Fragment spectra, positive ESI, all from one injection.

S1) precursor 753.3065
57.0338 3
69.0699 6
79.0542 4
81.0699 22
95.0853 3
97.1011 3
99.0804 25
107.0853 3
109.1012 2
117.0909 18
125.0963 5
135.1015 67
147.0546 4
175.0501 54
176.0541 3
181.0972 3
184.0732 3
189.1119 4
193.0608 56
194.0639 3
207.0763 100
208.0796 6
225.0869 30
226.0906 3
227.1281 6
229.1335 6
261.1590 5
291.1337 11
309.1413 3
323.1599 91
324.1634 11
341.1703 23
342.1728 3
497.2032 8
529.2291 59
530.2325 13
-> Fragments with one fitting formula: 135.1015 C6H15O3+, 125.0963 C8H13O+, 117.0909 C6H13O2+, 99.0804 C6H11O+, 81.0699 C6H9+, 69.0699 C5H9+. Formula candidates: C35H49N2O16+, score 0.14. Observed at 6.0 min.

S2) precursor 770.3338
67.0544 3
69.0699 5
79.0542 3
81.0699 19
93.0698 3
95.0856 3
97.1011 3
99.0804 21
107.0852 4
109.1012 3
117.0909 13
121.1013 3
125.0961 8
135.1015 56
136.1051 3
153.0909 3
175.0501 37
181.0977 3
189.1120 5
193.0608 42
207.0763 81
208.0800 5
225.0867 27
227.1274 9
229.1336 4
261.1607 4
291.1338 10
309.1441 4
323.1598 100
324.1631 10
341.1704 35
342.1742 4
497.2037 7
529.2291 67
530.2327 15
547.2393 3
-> Fragments with one fitting formula: 135.1015 C6H15O3+, 125.0961 C8H13O+, 117.0909 C6H13O2+, 99.0804 C6H11O+, 81.0699 C6H9+. Observed at 6.0 min.

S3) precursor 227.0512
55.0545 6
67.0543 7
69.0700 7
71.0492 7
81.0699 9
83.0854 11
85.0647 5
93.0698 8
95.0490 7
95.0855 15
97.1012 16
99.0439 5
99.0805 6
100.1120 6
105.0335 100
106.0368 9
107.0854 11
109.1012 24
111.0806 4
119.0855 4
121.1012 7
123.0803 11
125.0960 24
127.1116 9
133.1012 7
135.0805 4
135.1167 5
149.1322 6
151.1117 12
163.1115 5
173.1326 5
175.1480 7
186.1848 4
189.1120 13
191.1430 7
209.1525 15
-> Fragments with one fitting formula: 99.0805 C6H11O+, 99.0439 C5H7O2+, 95.0490 C6H7O+, 71.0492 C4H7O+, 69.0700 C5H9+, 67.0543 C5H7+, 55.0545 C4H7+. Observed at 6.0 min.

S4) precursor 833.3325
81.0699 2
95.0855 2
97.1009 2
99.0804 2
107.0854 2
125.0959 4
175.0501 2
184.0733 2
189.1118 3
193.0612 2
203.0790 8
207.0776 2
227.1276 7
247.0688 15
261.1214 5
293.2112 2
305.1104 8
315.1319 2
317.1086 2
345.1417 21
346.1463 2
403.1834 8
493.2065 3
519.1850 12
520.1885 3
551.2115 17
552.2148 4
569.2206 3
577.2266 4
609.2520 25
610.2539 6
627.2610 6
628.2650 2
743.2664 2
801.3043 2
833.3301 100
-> Fragments with one fitting formula: 125.0959 C8H13O+, 107.0854 C8H11+, 99.0804 C6H11O+, 97.1009 C7H13+, 95.0855 C7H11+, 81.0699 C6H9+. Observed at 6.1 min.

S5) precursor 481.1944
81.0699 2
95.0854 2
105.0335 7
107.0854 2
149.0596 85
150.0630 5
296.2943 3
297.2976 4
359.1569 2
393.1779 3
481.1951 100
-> Formula candidates: C24H30N2NaO7+, score 0.20. Observed at 6.3 min.

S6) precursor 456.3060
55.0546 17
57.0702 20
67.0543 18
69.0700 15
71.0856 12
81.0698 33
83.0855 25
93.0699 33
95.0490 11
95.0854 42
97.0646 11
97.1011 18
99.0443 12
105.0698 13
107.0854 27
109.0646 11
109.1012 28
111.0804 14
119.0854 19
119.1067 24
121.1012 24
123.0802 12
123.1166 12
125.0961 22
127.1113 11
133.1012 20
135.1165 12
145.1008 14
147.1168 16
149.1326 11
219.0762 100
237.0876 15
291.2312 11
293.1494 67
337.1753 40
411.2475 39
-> Losses from the precursor: C2H7N to 411.2475. Fragments with one fitting formula: 149.1326 C11H17+, 147.1168 C11H15+, 145.1008 C11H13+, 135.1165 C10H15+, 133.1012 C10H13+, 127.1113 C8H15O+, 125.0961 C8H13O+, 123.1166 C9H15+, 123.0802 C8H11O+, 121.1012 C9H13+, 119.1067 C6H15O2+, 119.0854 C9H11+, 111.0804 C7H11O+, 109.1012 C8H13+, 109.0646 C7H9O+, 107.0854 C8H11+, 105.0698 C8H9+, 99.0443 C5H7O2+, 97.1011 C7H13+, 97.0646 C6H9O+, 95.0854 C7H11+, 95.0490 C6H7O+, 93.0699 C7H9+, 83.0855 C6H11+, 81.0698 C6H9+, 71.0856 C5H11+, 69.0700 C5H9+, 67.0543 C5H7+, 57.0702 C4H9+, 55.0546 C4H7+. Observed at 6.3 min.

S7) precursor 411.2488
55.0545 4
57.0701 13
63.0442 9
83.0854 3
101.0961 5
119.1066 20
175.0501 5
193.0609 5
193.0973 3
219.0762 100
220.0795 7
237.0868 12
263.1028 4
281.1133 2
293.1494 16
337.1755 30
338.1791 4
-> [M+H]+ of C21H34N2O6; best candidate, uncertain: CCCCOCCOC(=O)Nc1ccc(C)c(NC(=O)OCCOCCCC)c1. (p = 0.67). Observed at 6.3 min.
Possible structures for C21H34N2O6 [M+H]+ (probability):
0.67 CCCCOCCOC(=O)Nc1ccc(C)c(NC(=O)OCCOCCCC)c1
0.33 not listed
Peaks:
57.0701 C4H9+
63.0442 C2H7O2+
101.0961 C6H13O+
119.1066 C6H15O2+
175.0501 C9H7N2O2+
193.0609 C9H9N2O3+
219.0762 C11H11N2O3+
237.0868 C11H13N2O4+
293.1494 C15H21N2O4+
337.1755 C17H25N2O5+

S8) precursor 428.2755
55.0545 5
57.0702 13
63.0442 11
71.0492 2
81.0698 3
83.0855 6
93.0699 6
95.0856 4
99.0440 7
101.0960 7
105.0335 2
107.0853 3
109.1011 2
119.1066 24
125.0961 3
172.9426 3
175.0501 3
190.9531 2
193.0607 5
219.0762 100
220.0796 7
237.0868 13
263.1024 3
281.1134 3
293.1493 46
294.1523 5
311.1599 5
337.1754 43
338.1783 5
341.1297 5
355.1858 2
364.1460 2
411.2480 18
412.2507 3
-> [M+NH4]+ of C21H34N2O6; best candidate, uncertain: CCCCOCCOC(=O)Nc1ccc(C)c(NC(=O)OCCOCCCC)c1. (p = 0.54). Observed at 6.3 min.
Possible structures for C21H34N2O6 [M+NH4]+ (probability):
0.54 CCCCOCCOC(=O)Nc1ccc(C)c(NC(=O)OCCOCCCC)c1
0.46 not listed
Peaks:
55.0545 C4H7+
57.0702 C4H9+
63.0442 C2H7O2+
83.0855 C6H11+
93.0699 C7H9+
95.0856 C7H11+
99.0440 C5H7O2+
101.0960 C6H13O+
119.1066 C6H15O2+
193.0607 C9H9N2O3+
219.0762 C11H11N2O3+
311.1599 C15H23N2O5+
411.2480 C21H35N2O6+

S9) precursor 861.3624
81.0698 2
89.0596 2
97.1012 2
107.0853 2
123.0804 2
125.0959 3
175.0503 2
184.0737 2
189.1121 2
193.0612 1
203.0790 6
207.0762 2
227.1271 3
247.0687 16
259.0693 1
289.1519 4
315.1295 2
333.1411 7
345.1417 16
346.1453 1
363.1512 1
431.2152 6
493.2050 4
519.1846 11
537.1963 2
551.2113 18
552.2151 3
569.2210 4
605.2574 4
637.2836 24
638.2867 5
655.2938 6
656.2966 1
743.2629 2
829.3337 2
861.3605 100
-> Fragments with one fitting formula: 125.0959 C8H13O+, 123.0804 C8H11O+, 107.0853 C8H11+, 97.1012 C7H13+, 89.0596 C4H9O2+, 81.0698 C6H9+. Observed at 6.5 min.

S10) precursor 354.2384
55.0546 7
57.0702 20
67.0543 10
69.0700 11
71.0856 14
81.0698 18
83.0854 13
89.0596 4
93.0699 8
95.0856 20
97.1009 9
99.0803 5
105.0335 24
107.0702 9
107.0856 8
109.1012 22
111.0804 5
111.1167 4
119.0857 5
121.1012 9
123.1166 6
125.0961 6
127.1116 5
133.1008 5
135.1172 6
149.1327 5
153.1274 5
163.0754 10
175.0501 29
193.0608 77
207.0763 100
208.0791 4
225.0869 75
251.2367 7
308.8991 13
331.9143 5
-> Fragments with one fitting formula: 153.1274 C10H17O+, 135.1172 C10H15+, 133.1008 C10H13+, 127.1116 C8H15O+, 125.0961 C8H13O+, 123.1166 C9H15+, 121.1012 C9H13+, 119.0857 C9H11+, 109.1012 C8H13+, 107.0856 C8H11+, 107.0702 C4H11O3+, 97.1009 C7H13+, 95.0856 C7H11+, 93.0699 C7H9+, 83.0854 C6H11+, 81.0698 C6H9+, 71.0856 C5H11+, 69.0700 C5H9+, 67.0543 C5H7+, 57.0702 C4H9+, 55.0546 C4H7+. Observed at 6.7 min.

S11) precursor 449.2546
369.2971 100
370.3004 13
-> [M+Na]+ of C20H42O7S; probably 2-[2-(2-tetradecoxyethoxy)ethoxy]ethyl hydrogen sulfate, CCCCCCCCCCCCCCOCCOCCOCCOS(=O)(=O)O or a near isomer. (p = 0.79). Observed at 7.6 min.
Possible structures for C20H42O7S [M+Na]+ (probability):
0.79 2-[2-(2-tetradecoxyethoxy)ethoxy]ethyl hydrogen sulfate, CCCCCCCCCCCCCCOCCOCCOCCOS(=O)(=O)O
0.21 not listed
Peaks:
369.2971 C20H42NaO4+

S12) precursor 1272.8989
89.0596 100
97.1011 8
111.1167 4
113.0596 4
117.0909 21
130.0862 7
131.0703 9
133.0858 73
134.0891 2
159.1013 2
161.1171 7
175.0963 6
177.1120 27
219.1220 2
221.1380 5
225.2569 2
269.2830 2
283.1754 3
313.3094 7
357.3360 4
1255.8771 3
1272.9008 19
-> [M+NH4]+ of C62H126O24; a weak lead is CCCCCCCCCCCCCCCCOCCOCCOCCOCCOCCOCCOCCOCCOCCOCCOCCOCCOCCOCCOCCOCCOCCOCCOCCOCCOCCOCCOCCO or something close to it. (p = 0.50). Observed at 8.3 min.
Possible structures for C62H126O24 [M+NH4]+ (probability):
0.34 CCCCCCCCCCCCCCCCOCCOCCOCCOCCOCCOCCOCCOCCOCCOCCOCCOCCOCCOCCOCCOCCOCCOCCOCCOCCOCCOCCOCCO
0.66 not listed
Peaks:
89.0596 C4H9O2+
97.1011 C7H13+
111.1167 C8H15+
113.0596 C6H9O2+
117.0909 C6H13O2+
131.0703 C6H11O3+
133.0858 C6H13O3+
161.1171 C8H17O3+
175.0963 C8H15O4+
177.1120 C8H17O4+
221.1380 C10H21O5+
313.3094 C20H41O2+
357.3360 C22H45O3+
1272.9008 C62H130NO24+ precursor

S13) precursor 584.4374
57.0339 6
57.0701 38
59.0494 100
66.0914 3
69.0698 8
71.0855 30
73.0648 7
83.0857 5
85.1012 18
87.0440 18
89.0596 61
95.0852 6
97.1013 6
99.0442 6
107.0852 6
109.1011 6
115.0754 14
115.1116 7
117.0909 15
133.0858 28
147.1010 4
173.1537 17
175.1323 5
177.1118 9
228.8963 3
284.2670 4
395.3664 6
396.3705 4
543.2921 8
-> Best ion formula, uncertain: C29H62NO10+. (p = 0.63). Observed at 9.8 min.
Peaks:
57.0339 C3H5O+
57.0701 C4H9+
59.0494 C3H7O+
69.0698 C5H9+
71.0855 C5H11+
73.0648 C4H9O+
83.0857 C6H11+
85.1012 C6H13+
87.0440 C4H7O2+
89.0596 C4H9O2+
95.0852 C7H11+
97.1013 C7H13+
99.0442 C5H7O2+
107.0852 C8H11+
109.1011 C8H13+
115.0754 C6H11O2+
115.1116 C7H15O+
117.0909 C6H13O2+
133.0858 C6H13O3+
147.1010 C7H15O3+
173.1537 C10H21O2+
175.1323 C9H19O3+
177.1118 C8H17O4+

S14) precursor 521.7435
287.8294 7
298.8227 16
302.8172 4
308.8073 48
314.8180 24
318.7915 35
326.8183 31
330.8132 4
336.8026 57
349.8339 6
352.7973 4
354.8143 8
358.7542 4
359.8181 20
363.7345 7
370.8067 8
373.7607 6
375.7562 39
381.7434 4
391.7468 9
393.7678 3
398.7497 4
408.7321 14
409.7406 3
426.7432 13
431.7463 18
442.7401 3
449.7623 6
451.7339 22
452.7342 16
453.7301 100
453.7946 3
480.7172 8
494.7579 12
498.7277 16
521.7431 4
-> Reads as inorganic or metal-containing ion. (p = 0.80). Observed at 12.4 min.

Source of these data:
Source given for the study: built environment
Mass spectrometer: Q Exactive
Study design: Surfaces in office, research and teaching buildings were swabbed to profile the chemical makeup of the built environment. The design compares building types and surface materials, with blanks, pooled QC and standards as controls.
Sample: material: wood surface swab; extract: 50% ethanol; surface location: couch_Rarmrest; setting: teaching building; method: C18 positive ESI Q Exactive Plus
Dataset: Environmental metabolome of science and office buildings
